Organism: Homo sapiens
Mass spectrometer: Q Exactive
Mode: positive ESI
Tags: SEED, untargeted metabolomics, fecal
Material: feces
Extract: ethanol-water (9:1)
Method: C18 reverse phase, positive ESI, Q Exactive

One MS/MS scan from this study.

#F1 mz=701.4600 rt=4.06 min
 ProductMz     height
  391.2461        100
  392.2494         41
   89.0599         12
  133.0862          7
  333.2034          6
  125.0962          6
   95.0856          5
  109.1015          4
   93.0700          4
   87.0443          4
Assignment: By mass alone: 95.0856 C7H11+, 89.0599 C4H9O2+. No confident formula. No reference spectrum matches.
